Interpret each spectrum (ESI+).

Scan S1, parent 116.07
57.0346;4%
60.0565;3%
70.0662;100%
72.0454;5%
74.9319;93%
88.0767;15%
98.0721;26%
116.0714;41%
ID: Fragments with one fitting formula: 88.0767 C4H10NO+, 70.0662 C4H8N+. Retention 10.4 min.

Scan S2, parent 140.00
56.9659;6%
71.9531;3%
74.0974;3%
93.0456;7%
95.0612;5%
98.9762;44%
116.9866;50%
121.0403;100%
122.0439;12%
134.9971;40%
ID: Reads as inorganic or metal-containing ion. A better scan would help confirm this. Confidence 0.78. Retention 9.9 min.

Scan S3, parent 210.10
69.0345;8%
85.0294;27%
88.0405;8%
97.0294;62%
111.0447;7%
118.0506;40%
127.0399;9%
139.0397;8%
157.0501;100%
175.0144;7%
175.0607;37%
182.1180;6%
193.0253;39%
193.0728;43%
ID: Fragments with one fitting formula: 139.0397 C7H7O3+, 88.0405 C3H6NO2+. Retention 10.4 min.

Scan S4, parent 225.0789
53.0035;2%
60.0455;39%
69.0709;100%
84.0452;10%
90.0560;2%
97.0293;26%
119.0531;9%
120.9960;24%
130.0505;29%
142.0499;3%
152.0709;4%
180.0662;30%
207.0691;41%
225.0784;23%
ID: Fragments with one fitting formula: 84.0452 C4H6NO+, 69.0709 C5H9+, 60.0455 C2H6NO+. Retention 10.3 min.

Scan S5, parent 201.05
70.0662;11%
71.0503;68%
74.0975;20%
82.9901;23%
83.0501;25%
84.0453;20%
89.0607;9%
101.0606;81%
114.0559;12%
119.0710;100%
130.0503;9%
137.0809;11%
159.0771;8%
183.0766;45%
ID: Fragments with one fitting formula: 130.0503 C5H8NO3+, 114.0559 C5H8NO2+, 101.0606 C5H9O2+, 84.0453 C4H6NO+, 71.0503 C4H7O+, 70.0662 C4H8N+. Retention 10.4 min.

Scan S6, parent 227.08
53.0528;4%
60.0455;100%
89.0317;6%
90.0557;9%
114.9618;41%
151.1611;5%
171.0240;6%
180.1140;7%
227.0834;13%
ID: Fragments with one fitting formula: 90.0557 C3H8NO2+, 60.0455 C2H6NO+. Retention 10.1 min.

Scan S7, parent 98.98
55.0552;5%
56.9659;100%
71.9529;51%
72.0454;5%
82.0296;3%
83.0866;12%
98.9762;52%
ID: Reads as inorganic or metal-containing ion. Confidence 0.80. Retention 10.2 min.

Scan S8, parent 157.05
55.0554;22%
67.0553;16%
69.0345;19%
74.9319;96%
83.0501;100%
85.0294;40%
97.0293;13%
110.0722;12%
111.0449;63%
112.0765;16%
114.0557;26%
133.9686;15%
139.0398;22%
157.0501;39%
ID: Fragments with one fitting formula: 139.0398 C7H7O3+, 111.0449 C6H7O2+, 97.0293 C5H5O2+, 85.0294 C4H5O2+, 83.0501 C5H7O+, 69.0345 C4H5O+, 67.0553 C5H7+, 55.0554 C4H7+. Retention 10.3 min.

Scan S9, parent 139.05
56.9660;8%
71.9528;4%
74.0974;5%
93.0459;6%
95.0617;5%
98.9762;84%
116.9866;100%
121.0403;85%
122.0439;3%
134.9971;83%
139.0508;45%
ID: Fragments with one fitting formula: 95.0617 C5H7N2+. Retention 10.0 min.

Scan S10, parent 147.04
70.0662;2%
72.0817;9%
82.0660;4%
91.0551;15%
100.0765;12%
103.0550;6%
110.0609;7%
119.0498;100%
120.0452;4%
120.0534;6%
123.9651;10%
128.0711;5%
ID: No annotation. Retention 10.0 min.

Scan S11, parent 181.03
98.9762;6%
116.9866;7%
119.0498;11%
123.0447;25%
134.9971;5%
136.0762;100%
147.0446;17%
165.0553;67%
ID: Reads as calcium adduct ion (CaC9H10Na+). A better scan would help confirm this. Confidence 0.93. Retention 10.1 min.

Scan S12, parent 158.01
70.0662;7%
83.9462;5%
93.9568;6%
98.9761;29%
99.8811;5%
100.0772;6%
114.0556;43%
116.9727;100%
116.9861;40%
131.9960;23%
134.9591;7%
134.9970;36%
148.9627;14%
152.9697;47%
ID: Reads as inorganic or metal-containing ion. Confidence 0.80. Retention 10.1 min.

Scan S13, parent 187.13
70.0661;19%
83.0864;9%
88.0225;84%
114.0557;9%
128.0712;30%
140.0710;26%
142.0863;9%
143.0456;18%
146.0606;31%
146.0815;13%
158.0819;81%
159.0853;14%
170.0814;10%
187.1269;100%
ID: Not annotated. Retention 10.3 min.

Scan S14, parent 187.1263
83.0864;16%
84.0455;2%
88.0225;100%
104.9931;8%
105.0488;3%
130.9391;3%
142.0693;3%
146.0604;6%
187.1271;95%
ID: Fragments with one fitting formula: 83.0864 C6H11+. Retention 9.9 min.

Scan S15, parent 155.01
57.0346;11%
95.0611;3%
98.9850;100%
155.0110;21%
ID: Fragments with one fitting formula: 57.0346 C3H5O+. Retention 10.2 min.

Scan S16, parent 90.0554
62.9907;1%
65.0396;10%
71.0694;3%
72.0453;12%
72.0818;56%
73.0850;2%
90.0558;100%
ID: Fragments with one fitting formula: 72.0453 C3H6NO+. Retention 10.2 min.

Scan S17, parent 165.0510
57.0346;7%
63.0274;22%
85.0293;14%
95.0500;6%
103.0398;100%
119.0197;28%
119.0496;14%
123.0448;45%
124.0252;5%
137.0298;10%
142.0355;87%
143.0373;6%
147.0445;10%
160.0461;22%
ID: Reads as magnesium adduct ion (MgC6H9N2O2+). Confidence 0.52. Retention 9.9 min.

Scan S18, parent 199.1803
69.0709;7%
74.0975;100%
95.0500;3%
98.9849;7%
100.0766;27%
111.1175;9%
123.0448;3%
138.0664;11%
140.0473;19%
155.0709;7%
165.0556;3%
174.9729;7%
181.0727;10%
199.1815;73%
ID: Fragments with one fitting formula: 111.1175 C8H15+, 100.0766 C5H10NO+, 74.0975 C4H12N+, 69.0709 C5H9+. Retention 10.4 min.

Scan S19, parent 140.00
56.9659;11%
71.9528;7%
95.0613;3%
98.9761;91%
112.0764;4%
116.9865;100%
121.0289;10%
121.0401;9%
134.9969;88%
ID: Reads as inorganic or metal-containing ion. Confidence 0.80. Retention 10.2 min.

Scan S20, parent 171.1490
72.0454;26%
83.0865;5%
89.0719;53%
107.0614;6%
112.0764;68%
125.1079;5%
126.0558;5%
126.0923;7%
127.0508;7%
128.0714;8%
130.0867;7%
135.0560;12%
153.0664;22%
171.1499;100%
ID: Fragments with one fitting formula: 126.0923 C7H12NO+, 125.1079 C7H13N2+, 112.0764 C6H10NO+, 89.0719 C3H9N2O+, 83.0865 C6H11+, 72.0454 C3H6NO+. Retention 10.3 min.

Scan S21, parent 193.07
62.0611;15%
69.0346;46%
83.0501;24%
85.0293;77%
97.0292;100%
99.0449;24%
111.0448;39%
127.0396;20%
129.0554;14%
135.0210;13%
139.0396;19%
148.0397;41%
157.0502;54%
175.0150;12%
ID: Fragments with one fitting formula: 129.0554 C6H9O3+, 127.0396 C6H7O3+, 99.0449 C5H7O2+, 85.0293 C4H5O2+, 83.0501 C5H7O+, 69.0346 C4H5O+, 62.0611 C2H8NO+. Retention 10.3 min.

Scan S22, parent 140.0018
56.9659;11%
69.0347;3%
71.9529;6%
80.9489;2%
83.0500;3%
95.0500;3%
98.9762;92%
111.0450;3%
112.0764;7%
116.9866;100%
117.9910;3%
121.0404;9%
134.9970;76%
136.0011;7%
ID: Reads as inorganic or metal-containing ion. Confidence 0.80. Retention 10.5 min.

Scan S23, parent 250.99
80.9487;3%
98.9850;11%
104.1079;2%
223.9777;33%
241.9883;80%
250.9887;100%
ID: Reads as inorganic or metal-containing ion. Confidence 0.80. Retention 10.4 min.

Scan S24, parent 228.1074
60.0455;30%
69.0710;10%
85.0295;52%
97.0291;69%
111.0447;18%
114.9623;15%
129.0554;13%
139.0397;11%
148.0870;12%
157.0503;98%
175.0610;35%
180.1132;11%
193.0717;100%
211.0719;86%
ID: Fragments with one fitting formula: 111.0447 C6H7O2+, 97.0291 C5H5O2+, 85.0295 C4H5O2+, 69.0710 C5H9+, 60.0455 C2H6NO+. Retention 10.3 min.

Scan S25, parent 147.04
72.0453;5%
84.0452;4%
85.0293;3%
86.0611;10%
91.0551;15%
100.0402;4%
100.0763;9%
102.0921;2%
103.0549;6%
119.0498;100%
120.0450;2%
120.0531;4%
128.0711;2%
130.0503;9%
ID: No confident match or formula. Retention 10.4 min.

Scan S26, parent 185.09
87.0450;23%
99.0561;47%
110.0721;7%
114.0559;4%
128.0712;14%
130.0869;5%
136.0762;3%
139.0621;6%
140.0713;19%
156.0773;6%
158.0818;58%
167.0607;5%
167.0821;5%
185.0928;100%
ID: Fragments with one fitting formula: 156.0773 C6H10N3O2+, 130.0869 C6H12NO2+, 87.0450 C4H7O2+. Retention 10.3 min.

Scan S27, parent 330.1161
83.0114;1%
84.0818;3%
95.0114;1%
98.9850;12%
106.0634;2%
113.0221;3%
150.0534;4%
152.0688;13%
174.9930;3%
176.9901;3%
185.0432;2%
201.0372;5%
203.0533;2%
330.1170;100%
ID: Fragments with one fitting formula: 84.0818 C5H10N+. Retention 9.9 min.

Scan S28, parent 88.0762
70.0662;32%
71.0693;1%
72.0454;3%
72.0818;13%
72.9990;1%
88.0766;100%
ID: Fragments with one fitting formula: 72.0818 C4H10N+, 72.0454 C3H6NO+, 70.0662 C4H8N+. Retention 10.0 min.

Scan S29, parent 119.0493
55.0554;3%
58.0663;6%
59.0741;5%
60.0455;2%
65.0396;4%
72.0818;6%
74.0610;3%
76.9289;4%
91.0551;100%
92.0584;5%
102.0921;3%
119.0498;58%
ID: Fragments with one fitting formula: 91.0551 C7H7+, 72.0818 C4H10N+, 58.0663 C3H8N+. Retention 10.3 min.

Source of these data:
Sample origin: Geodermatophilaceae_bacterium
MS platform: Q Exactive
Preparation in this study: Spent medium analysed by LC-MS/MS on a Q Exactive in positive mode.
Sample metadata: method: Q Exactive, positive mode, LC-MS/MS; treatment: bacterial isolate incubation in plant exudates; material: spent medium; strain: URHA0031
Data set: Avena isolates exudates uptake
Keywords: Avena, isolates, exudates, uptake
